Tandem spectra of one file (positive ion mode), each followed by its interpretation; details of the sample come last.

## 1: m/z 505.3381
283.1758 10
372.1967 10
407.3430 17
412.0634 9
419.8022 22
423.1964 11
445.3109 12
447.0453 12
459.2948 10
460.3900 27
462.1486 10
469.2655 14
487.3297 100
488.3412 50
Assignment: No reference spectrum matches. Tentative formulas, best first: C32H45N2O3+ (35% of fragment height). Precursor loses H2O to 487.3297. Retention time: 29.4 min.

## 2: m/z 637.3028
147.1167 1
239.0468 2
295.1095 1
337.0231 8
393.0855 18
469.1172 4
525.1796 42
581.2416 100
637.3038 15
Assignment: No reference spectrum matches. Tentative formulas, best first: C27H50NaO15+ (100% of fragment height). Precursor loses C4H8 to 581.2416. Retention time: 29.9 min.

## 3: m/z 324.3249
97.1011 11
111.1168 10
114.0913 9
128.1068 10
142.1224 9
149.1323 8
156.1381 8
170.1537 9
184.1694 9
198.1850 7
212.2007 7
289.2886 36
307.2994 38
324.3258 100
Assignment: Peaks explained: 307.2994 C21H39O+, 289.2886 C21H37+, 128.1068 C7H14NO+, 97.1011 C7H13+. Likely formula C21H41NO ([M+H]+, ion C21H42NO+). Class: Fatty Acyls. Retention time: 31.1 min.

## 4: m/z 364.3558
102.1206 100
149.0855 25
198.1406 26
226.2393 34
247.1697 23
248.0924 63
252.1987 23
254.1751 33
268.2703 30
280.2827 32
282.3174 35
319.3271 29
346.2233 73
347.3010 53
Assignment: Ion formula C24H46NO+; adduct and structure open. This scan alone may not settle the call. Much of the strong signal is not assigned to this ion. Retention time: 32.1 min.

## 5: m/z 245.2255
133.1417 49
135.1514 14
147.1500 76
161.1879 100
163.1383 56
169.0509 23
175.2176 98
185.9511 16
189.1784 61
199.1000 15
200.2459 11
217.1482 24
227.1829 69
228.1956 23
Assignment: Tentative composition C18H29+. Another ion of the same compound would help confirm this. Much of the strong signal is not assigned to this ion. Retention time: 32.1 min.

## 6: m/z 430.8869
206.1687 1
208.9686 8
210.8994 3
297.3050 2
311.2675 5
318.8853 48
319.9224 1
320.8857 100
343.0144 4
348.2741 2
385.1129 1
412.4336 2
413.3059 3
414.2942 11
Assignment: Reads as inorganic or metal-containing ion. This scan alone may not settle the call. Retention time: 33.4 min.

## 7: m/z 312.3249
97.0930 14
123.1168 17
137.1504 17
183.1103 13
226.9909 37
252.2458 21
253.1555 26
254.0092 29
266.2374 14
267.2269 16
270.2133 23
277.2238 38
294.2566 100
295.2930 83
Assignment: Tentative composition C20H42NO+. Retention time: 33.5 min.

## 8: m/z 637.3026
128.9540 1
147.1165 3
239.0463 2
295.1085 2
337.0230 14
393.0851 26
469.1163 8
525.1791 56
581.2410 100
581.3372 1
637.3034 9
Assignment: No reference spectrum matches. Tentative formulas, best first: C35H51KO6P+ (97% of fragment height); C28H46N4NaO11+ (94% of fragment height). Precursor loses C4H8 to 581.2410. Retention time: 33.6 min.

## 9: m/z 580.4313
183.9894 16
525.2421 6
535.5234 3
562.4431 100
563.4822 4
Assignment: Tentative composition C30H63NO7P+. This scan alone may not settle the call. Much of the strong signal is not assigned to this ion. Retention time: 34.2 min.

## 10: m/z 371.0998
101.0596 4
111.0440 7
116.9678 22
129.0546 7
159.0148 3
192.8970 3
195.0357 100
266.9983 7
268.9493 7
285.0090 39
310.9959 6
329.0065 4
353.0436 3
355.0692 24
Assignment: Reads as siloxane background ion. Retention time: 34.7 min.

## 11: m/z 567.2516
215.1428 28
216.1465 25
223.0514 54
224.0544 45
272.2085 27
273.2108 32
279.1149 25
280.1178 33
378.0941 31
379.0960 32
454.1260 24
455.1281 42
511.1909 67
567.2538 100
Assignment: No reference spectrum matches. No formula scored well. Precursor loses C4H8 to 511.1909. Retention time: 35.1 min.

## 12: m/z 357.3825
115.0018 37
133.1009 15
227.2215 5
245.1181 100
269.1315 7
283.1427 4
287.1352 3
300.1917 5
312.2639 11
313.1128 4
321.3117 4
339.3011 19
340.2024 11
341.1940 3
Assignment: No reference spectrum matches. No formula scored well. Low-mass fragments fit 133.1009 C10H13+, 115.0018 C4H3O4+. Retention time: 35.7 min.

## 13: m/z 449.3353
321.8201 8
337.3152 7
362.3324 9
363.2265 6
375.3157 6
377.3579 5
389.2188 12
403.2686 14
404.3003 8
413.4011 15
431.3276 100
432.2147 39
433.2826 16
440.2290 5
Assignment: Main product ions: 431.3276 C26H43N2O3+, 363.2265 C20H31N2O4+. Tentative composition C26H45N2O4+. Retention time: 36.7 min.

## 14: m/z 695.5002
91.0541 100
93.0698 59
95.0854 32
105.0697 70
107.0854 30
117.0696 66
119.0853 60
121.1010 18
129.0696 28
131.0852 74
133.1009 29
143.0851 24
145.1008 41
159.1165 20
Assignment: Peaks explained: 131.0852 C10H11+, 119.0853 C9H11+, 117.0696 C9H9+, 105.0697 C8H9+, 93.0698 C7H9+, 91.0541 C7H7+. Tentative composition C47H67O4+. Retention time: 36.9 min.

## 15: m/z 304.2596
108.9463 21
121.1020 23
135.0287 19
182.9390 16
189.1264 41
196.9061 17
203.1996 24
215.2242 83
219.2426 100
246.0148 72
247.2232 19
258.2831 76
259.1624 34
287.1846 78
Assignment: Ion formula C18H35NNaO+; adduct and structure open. Another ion of the same compound would help confirm this. Retention time: 37.0 min.

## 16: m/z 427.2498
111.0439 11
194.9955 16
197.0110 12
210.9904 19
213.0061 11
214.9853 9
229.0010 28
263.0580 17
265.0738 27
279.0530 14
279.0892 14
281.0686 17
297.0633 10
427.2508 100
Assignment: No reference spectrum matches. No formula scored well. Low-mass fragments fit 111.0439 C6H7O2+. Retention time: 37.2 min.

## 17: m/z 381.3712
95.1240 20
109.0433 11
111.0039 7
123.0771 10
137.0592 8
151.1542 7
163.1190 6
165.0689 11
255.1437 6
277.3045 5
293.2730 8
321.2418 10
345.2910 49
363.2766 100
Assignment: Ion formula C25H49O2+; adduct and structure open. This scan alone may not settle the call. Retention time: 37.5 min.

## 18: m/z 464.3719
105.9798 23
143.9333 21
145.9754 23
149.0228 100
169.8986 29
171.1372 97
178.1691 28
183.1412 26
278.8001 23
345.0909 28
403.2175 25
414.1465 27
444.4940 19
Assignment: Main product ions: 171.1372 C10H19O2+, 149.0228 C8H5O3+. Ion formula C28H50NO4+; adduct and structure open. Retention time: 37.8 min.

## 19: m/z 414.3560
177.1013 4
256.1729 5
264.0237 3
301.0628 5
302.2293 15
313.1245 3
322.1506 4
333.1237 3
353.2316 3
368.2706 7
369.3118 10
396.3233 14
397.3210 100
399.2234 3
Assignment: Tentative composition C24H48NO4+. Another ion of the same compound would help confirm this. Retention time: 38.0 min.

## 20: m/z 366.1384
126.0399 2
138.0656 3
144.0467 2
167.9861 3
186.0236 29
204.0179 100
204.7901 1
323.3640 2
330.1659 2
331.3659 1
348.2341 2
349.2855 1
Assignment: Ion formula C14H24NO10+; adduct and structure open. This scan alone may not settle the call. Much of the strong signal is not assigned to this ion. Retention time: 39.9 min.

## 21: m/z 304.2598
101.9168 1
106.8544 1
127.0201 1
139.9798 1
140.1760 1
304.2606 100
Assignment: Ion formula C18H35NNaO+; adduct and structure open. Another ion of the same compound would help confirm this. Retention time: 40.3 min.

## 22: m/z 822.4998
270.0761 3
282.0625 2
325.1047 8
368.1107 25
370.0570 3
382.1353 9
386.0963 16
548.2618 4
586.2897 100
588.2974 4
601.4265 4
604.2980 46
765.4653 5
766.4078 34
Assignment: Likely formula C48H69N3O7 ([M+Na]+, ion C48H69N3NaO7+). This scan alone may not settle the call. Retention time: 40.4 min.
Ranked candidates for C48H69N3O7 [M+Na]+: 0.05 CC(C)(C)c1cc(Cn2c(=O)n(Cc3cc(C(C)(C)C)c(O)c(C(C)(C)C)c3)c(=O)n(Cc3cc(C(C)(C)C)c(O)c(C(C)(C)CO)c3)c2=O)cc(C(C)(C)C)c1O (in silico) | 0.03 CC(C)(C)c1cc(Cn2c(=O)n(Cc3cc(C(C)(C)C)c(O)c(C(C)(C)C)c3)c(=O)n(C(O)c3cc(C(C)(C)C)c(O)c(C(C)(C)C)c3)c2=O)cc(C(C)(C)C)c1O (in silico) | 0.03 CC(C)(C)c1cc(Cn2c(=O)n(Cc3cc(C(C)(C)C)c(O)c(C(C)(C)C)c3)c(=O)n(Cc3cc(C(C)(C)C)c(O)c(C(C)(C)C)c3O)c2=O)cc(C(C)(C)C)c1O (in silico) | 0.89 not listed

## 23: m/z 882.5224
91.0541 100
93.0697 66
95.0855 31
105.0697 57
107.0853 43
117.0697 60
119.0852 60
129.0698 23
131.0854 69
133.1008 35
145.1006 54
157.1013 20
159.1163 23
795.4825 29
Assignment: Assigned ions: 131.0854 C10H11+, 91.0541 C7H7+. Tentative composition C50H77NO10P+. Retention time: 40.7 min.

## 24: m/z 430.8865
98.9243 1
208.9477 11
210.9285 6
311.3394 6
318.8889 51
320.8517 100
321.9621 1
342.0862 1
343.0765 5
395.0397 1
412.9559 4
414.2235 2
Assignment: Reads as inorganic or metal-containing ion. This scan alone may not settle the call. Retention time: 41.9 min.

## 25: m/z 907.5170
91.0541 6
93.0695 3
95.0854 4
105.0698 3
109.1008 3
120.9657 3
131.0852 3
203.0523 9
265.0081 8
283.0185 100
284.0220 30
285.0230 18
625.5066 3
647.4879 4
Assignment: Tentatively the lipid PI 38:6 (C47H79O13P, [M+Na]+). What was isolated is the M+2 isotope of that ion. Retention time: 42.7 min.

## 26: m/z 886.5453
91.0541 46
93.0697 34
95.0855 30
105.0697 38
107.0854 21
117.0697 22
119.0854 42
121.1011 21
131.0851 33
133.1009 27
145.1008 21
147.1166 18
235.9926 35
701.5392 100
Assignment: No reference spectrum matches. No formula scored well. Low-mass fragments fit 119.0854 C9H11+, 105.0697 C8H9+, 91.0541 C7H7+. Commonly read as 91.0541 (benzyl or tropylium), though other structures fit. Retention time: 43.2 min.

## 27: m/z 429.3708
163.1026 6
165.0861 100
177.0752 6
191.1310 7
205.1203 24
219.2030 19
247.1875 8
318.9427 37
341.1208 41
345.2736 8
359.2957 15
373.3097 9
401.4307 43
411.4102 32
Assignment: Tentative composition C29H49O2+. Much of the strong signal is not assigned to this ion. Retention time: 45.3 min.

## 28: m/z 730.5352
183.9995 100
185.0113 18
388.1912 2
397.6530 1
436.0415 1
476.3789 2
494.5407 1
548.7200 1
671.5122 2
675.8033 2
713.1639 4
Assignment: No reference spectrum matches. Tentative formulas, best first: C40H77NO8P+ (69% of fragment height). If right, neutral C40H76NO8P, [M+H]+. Retention time: 45.7 min.

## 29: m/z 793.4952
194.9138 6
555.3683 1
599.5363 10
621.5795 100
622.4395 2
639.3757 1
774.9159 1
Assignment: Ion formula C42H75NaO10P+; adduct and structure open. This scan alone may not settle the call. Much of the strong signal is not assigned to this ion. Retention time: 45.8 min.

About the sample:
Source: Mus musculus
Instrument: LTQ Orbitrap Velos
Strain: C57BL/6J
Extract: MPLEx chloroform/methanol, lipid phase
Time: 6 days
Method: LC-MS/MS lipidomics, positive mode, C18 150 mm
Treatment: mock (PBS)
Material: brain cortex
Project: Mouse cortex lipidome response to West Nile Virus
